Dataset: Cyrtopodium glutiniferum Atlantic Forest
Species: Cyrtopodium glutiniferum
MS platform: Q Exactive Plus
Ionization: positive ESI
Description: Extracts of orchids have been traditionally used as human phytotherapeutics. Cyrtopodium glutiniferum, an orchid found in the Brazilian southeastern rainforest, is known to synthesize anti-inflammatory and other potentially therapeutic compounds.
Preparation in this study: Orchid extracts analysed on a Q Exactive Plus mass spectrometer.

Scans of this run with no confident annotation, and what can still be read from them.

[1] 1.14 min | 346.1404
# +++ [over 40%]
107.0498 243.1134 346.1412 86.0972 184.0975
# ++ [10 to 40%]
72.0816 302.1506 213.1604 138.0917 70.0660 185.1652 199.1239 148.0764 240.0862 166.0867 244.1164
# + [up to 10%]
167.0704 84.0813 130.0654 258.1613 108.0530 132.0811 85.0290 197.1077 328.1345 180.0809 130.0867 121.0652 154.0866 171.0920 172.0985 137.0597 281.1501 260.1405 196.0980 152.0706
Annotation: Precursor loses CO2 to 302.1506. Candidate ion formulas, none certain: C17H20N3O5+ (76% of fragment height). Top candidate: [M+H]+ of C17H19N3O5. Assuming C17H20N3O5+: peaks explained: 258.1613 C15H20N3O+, 243.1134 C14H15N2O2+, 199.1239 C13H15N2+, 197.1077 C13H13N2+, 184.0975 C9H14NO3+, 180.0809 C13H10N+, 172.0985 C8H14NO3+, 171.0920 C11H11N2+, 167.0704 C9H11O3+, 166.0867 C9H12NO2+, 154.0866 C8H12NO2+, 148.0764 C9H10NO+, 138.0917 C8H12NO+, 137.0597 C8H9O2+, 132.0811 C9H10N+, 130.0867 C6H12NO2+, 130.0654 C9H8N+, 121.0652 C8H9O+, 107.0498 C7H7O+, 86.0972 C5H12N+, 85.0290 C4H5O2+, 84.0813 C5H10N+, 72.0816 C4H10N+, 70.0660 C4H8N+.

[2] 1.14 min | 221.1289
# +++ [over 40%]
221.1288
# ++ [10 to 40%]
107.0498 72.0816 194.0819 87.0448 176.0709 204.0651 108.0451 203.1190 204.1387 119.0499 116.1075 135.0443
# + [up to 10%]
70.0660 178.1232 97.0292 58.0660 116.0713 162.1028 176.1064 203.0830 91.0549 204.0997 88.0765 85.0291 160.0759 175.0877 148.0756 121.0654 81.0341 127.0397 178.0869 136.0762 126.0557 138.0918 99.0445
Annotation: Tentative composition C12H17N2O2+.
Peak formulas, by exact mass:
- 58.0660 C3H8N+ (loss of C9H9NO2)
- 70.0660 C4H8N+ (loss of C8H9NO2)
- 72.0816 C4H10N+ (loss of C8H7NO2)
- 81.0341 C5H5O+ (loss of C7H12N2O)
- 85.0291 C4H5O2+ (loss of C8H12N2)
- 87.0448 C4H7O2+ (loss of C8H10N2)
- 88.0765 C4H10NO+ (loss of C8H7NO)
- 91.0549 C7H7+ (loss of C5H10N2O2)
- 97.0292 C5H5O2+ (loss of C7H12N2)
- 99.0445 C5H7O2+ (loss of C7H10N2)
- 107.0498 C7H7O+ (loss of C5H10N2O)
- 108.0451 C6H6NO+ (loss of C6H11NO)
- 116.0713 C5H10NO2+ (loss of C7H7N)
- 116.1075 C6H14NO+ (loss of C6H3NO)
- 119.0499 C8H7O+ (loss of C4H10N2O)
- 121.0654 C8H9O+ (loss of C4H8N2O)
- 126.0557 C6H8NO2+ (loss of C6H9N)
- 135.0443 C8H7O2+ (loss of C4H10N2)
- 136.0762 C8H10NO+ (loss of C4H7NO)
- 138.0918 C8H12NO+ (loss of C4H5NO)
- 148.0756 C9H10NO+ (loss of C3H7NO)
- 160.0759 C10H10NO+ (loss of C2H7NO)
- 175.0877 C10H11N2O+ (loss of C2H6O)
- 176.0709 C10H10NO2+ (loss of C2H7N)
- 178.0869 C10H12NO2+ (loss of C2H5N)
- 178.1232 C11H16NO+ (loss of HNCO)
- 203.1190 C12H15N2O+ (loss of H2O)
- 221.1288 precursor

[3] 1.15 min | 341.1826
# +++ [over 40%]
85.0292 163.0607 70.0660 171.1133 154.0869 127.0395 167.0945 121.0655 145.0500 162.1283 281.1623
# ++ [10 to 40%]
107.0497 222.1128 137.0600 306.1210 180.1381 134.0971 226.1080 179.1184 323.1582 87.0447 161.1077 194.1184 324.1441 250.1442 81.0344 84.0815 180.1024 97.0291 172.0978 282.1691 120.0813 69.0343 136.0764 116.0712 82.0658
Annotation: Precursor loses C2H4O2 to 281.1623. Small ions: 172.0978 C8H14NO3+, 171.1133 C8H15N2O2+, 162.1283 C11H16N+, 161.1077 C10H13N2+, 154.0869 C8H12NO2+, 136.0764 C8H10NO+, 134.0971 C9H12N+, 127.0395 C6H7O3+, 121.0655 C8H9O+, 120.0813 C8H10N+, 116.0712 C5H10NO2+, 107.0497 C7H7O+, 97.0291 C5H5O2+, 87.0447 C4H7O2+, 85.0292 C4H5O2+, 84.0815 C5H10N+, 82.0658 C5H8N+, 81.0344 C5H5O+, 70.0660 C4H8N+, 69.0343 C4H5O+. Candidate ion formulas, none certain: C15H25N4O5+ (92% of fragment height).

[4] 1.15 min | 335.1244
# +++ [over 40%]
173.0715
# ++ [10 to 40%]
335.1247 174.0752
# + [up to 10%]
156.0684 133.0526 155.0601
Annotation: Tentatively OCC1OC(ON=Cc2ccnc3ccccc23)C(O)C(O)C1O or a related isomer (C16H18N2O6, [M+H]+).
Peak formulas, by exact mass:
- 173.0715 C10H9N2O+ (loss of C6H10O5)
- 335.1247 precursor
Ranked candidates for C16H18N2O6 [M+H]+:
- OCC1OC(ON=Cc2ccnc3ccccc23)C(O)C(O)C1O 0.28
- OCC1OC(ON=Cc2ccc3ccccc3n2)C(O)C(O)C1O 0.05
- none of these 0.67

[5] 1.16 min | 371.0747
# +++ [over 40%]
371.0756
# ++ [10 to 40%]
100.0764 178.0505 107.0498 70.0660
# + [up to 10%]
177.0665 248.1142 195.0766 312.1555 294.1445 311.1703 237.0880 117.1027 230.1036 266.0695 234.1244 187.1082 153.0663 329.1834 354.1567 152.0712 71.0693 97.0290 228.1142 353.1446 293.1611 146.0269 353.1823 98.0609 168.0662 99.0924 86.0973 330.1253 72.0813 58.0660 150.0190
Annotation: Small ions: 153.0663 C7H9N2O2+, 152.0712 C8H10NO2+, 117.1027 C5H13N2O+, 107.0498 C7H7O+, 100.0764 C5H10NO+, 97.0290 C5H5O2+, 70.0660 C4H8N+.

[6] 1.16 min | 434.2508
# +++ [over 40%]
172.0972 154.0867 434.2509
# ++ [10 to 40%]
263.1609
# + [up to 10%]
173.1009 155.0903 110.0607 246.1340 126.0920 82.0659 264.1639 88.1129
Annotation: Small ions: 154.0867 C8H12NO2+, 126.0920 C7H12NO+, 110.0607 C6H8NO+. Candidate ion formulas, none certain: C19H36N3O8+ (78% of fragment height).

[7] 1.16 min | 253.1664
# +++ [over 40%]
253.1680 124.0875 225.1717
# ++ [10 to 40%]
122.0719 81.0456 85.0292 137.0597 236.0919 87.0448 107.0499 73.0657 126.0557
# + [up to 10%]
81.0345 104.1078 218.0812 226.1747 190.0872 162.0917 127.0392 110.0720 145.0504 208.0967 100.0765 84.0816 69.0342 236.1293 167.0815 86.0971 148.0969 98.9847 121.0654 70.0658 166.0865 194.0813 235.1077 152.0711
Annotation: Precursor loses CO to 225.1717. Candidate ion formulas, none certain: C12H21N4O2+ (67% of fragment height). Top candidate: [M+H]+ of C12H20N4O2. Assuming C12H21N4O2+: peaks explained: 225.1717 C11H21N4O+, 167.0815 C8H11N2O2+, 166.0865 C9H12NO2+, 162.0917 C10H12NO+, 152.0711 C8H10NO2+, 137.0597 C8H9O2+, 126.0557 C6H8NO2+, 124.0875 C6H10N3+, 122.0719 C6H8N3+, 121.0654 C8H9O+, 110.0720 C5H8N3+, 107.0499 C7H7O+, 104.1078 C5H14NO+, 100.0765 C5H10NO+, 87.0448 C4H7O2+, 86.0971 C5H12N+, 85.0292 C4H5O2+, 84.0816 C5H10N+, 81.0456 C4H5N2+, 81.0345 C5H5O+, 73.0657 C4H9O+, 70.0658 C4H8N+, 69.0342 C4H5O+.

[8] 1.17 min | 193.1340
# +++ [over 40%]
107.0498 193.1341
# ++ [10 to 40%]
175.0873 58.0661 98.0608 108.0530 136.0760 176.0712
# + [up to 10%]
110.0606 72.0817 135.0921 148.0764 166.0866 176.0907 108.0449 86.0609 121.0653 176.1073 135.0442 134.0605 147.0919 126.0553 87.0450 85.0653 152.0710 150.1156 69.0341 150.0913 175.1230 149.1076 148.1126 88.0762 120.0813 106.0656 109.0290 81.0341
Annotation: Ion C11H17N2O+, likely [M+H]+ of C11H16N2O; structure open.
Peak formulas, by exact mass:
- 58.0661 C3H8N+ (loss of C8H9NO)
- 72.0817 C4H10N+ (loss of C7H7NO)
- 86.0609 C4H8NO+ (loss of C7H9N)
- 98.0608 C5H8NO+ (loss of C6H9N)
- 107.0498 C7H7O+ (loss of C4H10N2)
- 108.0449 C6H6NO+ (loss of C5H11N)
- 110.0606 C6H8NO+ (loss of C5H9N)
- 121.0653 C8H9O+ (loss of C3H8N2)
- 134.0605 C8H8NO+ (loss of C3H9N)
- 135.0921 C8H11N2+ (loss of C3H6O)
- 136.0760 C8H10NO+ (loss of C3H7N)
- 147.0919 C9H11N2+ (loss of C2H6O)
- 148.0764 C9H10NO+ (loss of C2H7N)
- 176.1073 C11H14NO+ (loss of NH3)
- 193.1341 precursor

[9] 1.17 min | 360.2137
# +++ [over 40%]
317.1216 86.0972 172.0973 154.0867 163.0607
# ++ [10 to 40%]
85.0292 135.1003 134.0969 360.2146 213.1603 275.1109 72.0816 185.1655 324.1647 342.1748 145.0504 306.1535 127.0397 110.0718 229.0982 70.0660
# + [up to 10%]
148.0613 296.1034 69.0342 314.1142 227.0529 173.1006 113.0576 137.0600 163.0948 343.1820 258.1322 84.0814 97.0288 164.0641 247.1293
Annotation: Small ions: 172.0973 C8H14NO3+, 154.0867 C8H12NO2+, 148.0613 C5H10NO4+, 145.0504 C6H9O4+, 134.0969 C9H12N+, 127.0397 C6H7O3+, 110.0718 C5H8N3+, 97.0288 C5H5O2+, 86.0972 C5H12N+, 85.0292 C4H5O2+, 84.0814 C5H10N+, 72.0816 C4H10N+, 70.0660 C4H8N+, 69.0342 C4H5O+.

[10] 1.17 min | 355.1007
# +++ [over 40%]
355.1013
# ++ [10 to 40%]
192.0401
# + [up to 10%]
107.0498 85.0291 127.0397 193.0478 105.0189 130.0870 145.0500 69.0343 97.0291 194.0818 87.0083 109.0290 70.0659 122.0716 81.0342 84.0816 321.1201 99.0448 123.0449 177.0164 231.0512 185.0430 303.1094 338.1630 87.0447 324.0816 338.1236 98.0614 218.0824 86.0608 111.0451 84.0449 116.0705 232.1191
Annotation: Precursor loses C6H10O5 to 193.0478. Small ions: 130.0870 C6H12NO2+, 127.0397 C6H7O3+, 123.0449 C7H7O2+, 122.0716 C6H8N3+, 109.0290 C6H5O2+, 107.0498 C7H7O+, 105.0189 C3H5O4+, 99.0448 C5H7O2+, 97.0291 C5H5O2+, 87.0447 C4H7O2+, 87.0083 C3H3O3+, 85.0291 C4H5O2+, 84.0816 C5H10N+, 81.0342 C5H5O+, 70.0659 C4H8N+, 69.0343 C4H5O+. Candidate ion formulas, none certain: C12H15N6O7+ (97% of fragment height).

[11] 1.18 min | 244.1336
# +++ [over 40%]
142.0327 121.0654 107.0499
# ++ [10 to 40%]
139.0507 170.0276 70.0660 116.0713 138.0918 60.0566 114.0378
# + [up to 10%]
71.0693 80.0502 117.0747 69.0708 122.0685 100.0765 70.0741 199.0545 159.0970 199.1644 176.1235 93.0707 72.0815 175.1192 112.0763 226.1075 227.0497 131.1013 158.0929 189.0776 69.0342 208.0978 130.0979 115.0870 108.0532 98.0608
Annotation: Ion C15H18NO2+, likely [M+H]+ of C15H17NO2; structure open.
Peak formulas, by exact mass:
- 69.0708 C5H9+ (loss of C10H9NO2)
- 70.0660 C4H8N+ (loss of C11H10O2)
- 72.0815 C4H10N+ (loss of C11H8O2)
- 80.0502 C5H6N+ (loss of C10H12O2)
- 93.0707 C7H9+ (loss of C8H9NO2)
- 100.0765 C5H10NO+ (loss of C10H8O)
- 107.0499 C7H7O+ (loss of C8H11NO)
- 112.0763 C6H10NO+ (loss of C9H8O)
- 116.0713 C5H10NO2+ (loss of C10H8)
- 121.0654 C8H9O+ (loss of C7H9NO)
- 138.0918 C8H12NO+ (loss of C7H6O)

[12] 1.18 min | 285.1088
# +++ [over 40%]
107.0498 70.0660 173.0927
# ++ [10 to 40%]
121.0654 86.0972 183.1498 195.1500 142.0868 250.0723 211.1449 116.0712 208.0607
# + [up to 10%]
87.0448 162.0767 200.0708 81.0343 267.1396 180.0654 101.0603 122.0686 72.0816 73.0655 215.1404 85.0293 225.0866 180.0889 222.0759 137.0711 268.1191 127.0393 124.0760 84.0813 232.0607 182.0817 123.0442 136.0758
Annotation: Tentative composition C12H17N2O6+.
Peak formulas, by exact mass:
- 70.0660 C4H8N+
- 72.0816 C4H10N+
- 73.0655 C4H9O+
- 81.0343 C5H5O+
- 85.0293 C4H5O2+
- 86.0972 C5H12N+ (loss of C7H5NO6)
- 87.0448 C4H7O2+ (loss of C8H10N2O4)
- 101.0603 C5H9O2+ (loss of C7H8N2O4)
- 107.0498 C7H7O+ (loss of C5H10N2O5)
- 116.0712 C5H10NO2+ (loss of C7H7NO4)
- 121.0654 C8H9O+ (loss of C4H8N2O5)
- 142.0868 C7H12NO2+ (loss of C5H5NO4)
- 162.0767 C6H12NO4+ (loss of C6H5NO2)
- 173.0927 C7H13N2O3+ (loss of C5H4O3)
- 208.0607 C10H10NO4+ (loss of C2H7NO2)
- 250.0723 C12H12NO5+ (loss of H2O + NH3)

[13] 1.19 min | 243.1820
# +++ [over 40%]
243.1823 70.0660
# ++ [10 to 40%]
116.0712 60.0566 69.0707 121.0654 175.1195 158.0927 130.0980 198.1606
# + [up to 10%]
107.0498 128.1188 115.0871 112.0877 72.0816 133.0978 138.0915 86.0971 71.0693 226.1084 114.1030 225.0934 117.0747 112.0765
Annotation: Tentatively CC(C)=CCN=C(N)NCCCC(N)C(=O)O or a related isomer (C11H22N4O2, [M+H]+). Likely class: Carboxylic acids and derivatives.
Peak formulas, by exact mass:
- 69.0707 C5H9+ (loss of C6H14N4O2)
- 70.0660 C4H8N+ (loss of C7H15N3O2)
- 72.0816 C4H10N+ (loss of C7H13N3O2)
- 86.0971 C5H12N+ (loss of C6H11N3O2)
- 107.0498 C7H7O+ (loss of C4H16N4O)
- 112.0877 C5H10N3+ (loss of C6H13NO2)
- 115.0871 C5H11N2O+ (loss of C6H12N2O)
- 116.0712 C5H10NO2+ (loss of C6H13N3)
- 121.0654 C8H9O+ (loss of C3H14N4O)
- 128.1188 C6H14N3+ (loss of C5H9NO2)
- 130.0980 C5H12N3O+ (loss of C6H11NO)
- 133.0978 C5H13N2O2+ (loss of C6H10N2)
- 138.0915 C8H12NO+ (loss of C3H11N3O)
- 158.0927 C6H12N3O2+ (loss of C5H11N)
- 175.1195 C6H15N4O2+ (loss of C5H8)
- 198.1606 C10H20N3O+ (loss of CH3NO)
- 243.1823 precursor
Ranked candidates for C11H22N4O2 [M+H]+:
- CC(C)=CCN=C(N)NCCCC(N)C(=O)O 0.34
- CC(C)=CCN(CCCC(N)C(=O)O)C(=N)N (in silico) 0.03
- none of these 0.63

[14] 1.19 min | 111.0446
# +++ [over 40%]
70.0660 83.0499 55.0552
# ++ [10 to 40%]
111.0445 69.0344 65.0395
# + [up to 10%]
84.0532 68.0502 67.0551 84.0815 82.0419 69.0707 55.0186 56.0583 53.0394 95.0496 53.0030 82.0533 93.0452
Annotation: Precursor loses CO to 83.0499, C2H2O to 69.0344, CH2O2 to 65.0395. Small ions: 83.0499 C5H7O+, 69.0344 C4H5O+, 67.0551 C5H7+.

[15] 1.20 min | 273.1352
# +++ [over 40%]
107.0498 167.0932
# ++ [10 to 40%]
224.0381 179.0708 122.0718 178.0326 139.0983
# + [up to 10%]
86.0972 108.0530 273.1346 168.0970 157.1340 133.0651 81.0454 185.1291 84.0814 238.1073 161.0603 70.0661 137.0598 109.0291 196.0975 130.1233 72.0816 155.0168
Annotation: Candidate ion formulas, none certain: C14H17N4O2+ (64% of fragment height). Top candidate: [M+H]+ of C14H16N4O2. Assuming C14H17N4O2+: fragment formulas: 167.0932 C7H11N4O+, 139.0983 C6H11N4+, 122.0718 C6H8N3+, 107.0498 C7H7O+, 86.0972 C5H12N+.

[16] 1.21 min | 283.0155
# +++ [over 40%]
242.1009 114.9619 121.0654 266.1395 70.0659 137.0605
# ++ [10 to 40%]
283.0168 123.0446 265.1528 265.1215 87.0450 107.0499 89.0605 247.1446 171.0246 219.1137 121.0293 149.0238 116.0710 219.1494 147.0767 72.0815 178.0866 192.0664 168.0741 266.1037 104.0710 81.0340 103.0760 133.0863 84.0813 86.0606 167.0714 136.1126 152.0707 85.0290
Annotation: Small ions: 81.0340 C5H5O+, 72.0815 C4H10N+, 70.0659 C4H8N+.
